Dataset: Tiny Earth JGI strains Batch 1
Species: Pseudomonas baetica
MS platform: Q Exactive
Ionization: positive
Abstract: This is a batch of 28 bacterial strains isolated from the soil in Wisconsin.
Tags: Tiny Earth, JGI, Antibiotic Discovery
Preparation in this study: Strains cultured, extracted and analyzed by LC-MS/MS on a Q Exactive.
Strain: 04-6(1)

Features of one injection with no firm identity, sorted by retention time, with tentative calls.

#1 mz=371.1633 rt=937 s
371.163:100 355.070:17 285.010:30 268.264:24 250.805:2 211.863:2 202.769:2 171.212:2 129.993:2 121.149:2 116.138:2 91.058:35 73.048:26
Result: Likely siloxane background ion.

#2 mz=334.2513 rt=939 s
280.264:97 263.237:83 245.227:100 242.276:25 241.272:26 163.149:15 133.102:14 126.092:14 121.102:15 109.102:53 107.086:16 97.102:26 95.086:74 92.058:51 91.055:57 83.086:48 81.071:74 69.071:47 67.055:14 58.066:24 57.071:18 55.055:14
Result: Fragments with one fitting formula: 163.149 C12H19+, 133.102 C10H13+, 126.092 C7H12NO+, 121.102 C9H13+, 109.102 C8H13+, 107.086 C8H11+, 97.102 C7H13+, 95.086 C7H11+, 91.055 C7H7+, 83.086 C6H11+, 81.071 C6H9+. Possible markers: 91.055 (benzyl or tropylium).

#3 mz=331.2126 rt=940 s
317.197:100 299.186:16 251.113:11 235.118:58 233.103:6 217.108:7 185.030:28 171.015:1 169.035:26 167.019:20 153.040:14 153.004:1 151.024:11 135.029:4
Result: Formula candidates: C17H31O6+, score 0.47. Mass differences fit CH4O to 299.186.

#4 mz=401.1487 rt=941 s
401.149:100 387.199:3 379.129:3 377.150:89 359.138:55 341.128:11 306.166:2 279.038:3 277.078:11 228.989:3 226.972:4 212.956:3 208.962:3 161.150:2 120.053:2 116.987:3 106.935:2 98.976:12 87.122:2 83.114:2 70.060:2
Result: Likely metal adduct ion.

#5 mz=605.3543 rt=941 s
405.844:3 399.781:3 342.087:3 313.940:3 303.732:3 303.181:100[C15H27O6+] 285.171:7[C15H25O5+] 237.097:30[C9H17O7+] 221.103:5[C9H17O6+] 219.087:4[C9H15O6+] 171.014:22[C3H7O8+] 153.004:17[C3H5O7+] 126.884:3 93.980:3
Result: Tentative composition C30H53O12+. Another ion of the same compound would help confirm this.

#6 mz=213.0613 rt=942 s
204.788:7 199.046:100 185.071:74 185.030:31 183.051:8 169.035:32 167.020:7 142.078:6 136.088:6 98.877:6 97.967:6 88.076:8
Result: Mass differences fit C2H4 to 185.030.

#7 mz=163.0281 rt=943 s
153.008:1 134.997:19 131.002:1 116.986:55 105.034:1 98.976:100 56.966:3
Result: Likely inorganic or metal-containing ion.

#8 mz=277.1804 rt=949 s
277.180:92[precursor] 235.170:100[C15H23O2+ (C2H2O lost)] 219.139:3 179.107:8[C11H15O2+ (C6H10O lost)] 177.128:1 57.071:14[C4H9+]
Result: [M+H]+ of C17H24O3; a weak lead is (2,6-ditert-butyl-4-formylphenyl) acetate, CC(=O)Oc1c(C(C)(C)C)cc(C=O)cc1C(C)(C)C or something close to it.
Structure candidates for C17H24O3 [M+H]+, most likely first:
(2,6-ditert-butyl-4-formylphenyl) acetate, CC(=O)Oc1c(C(C)(C)C)cc(C=O)cc1C(C)(C)C 35%
(2,4-ditert-butyl-6-formylphenyl) acetate, CC(=O)Oc1c(C=O)cc(C(C)(C)C)cc1C(C)(C)C 5%
(3,6-ditert-butyl-2-formylphenyl) acetate, CC(=O)Oc1c(C(C)(C)C)ccc(C(C)(C)C)c1C=O 3%
CC(=O)OC=C1C=C(C(C)(C)C)C(=O)C(C(C)(C)C)=C1 3%
none of these 54%
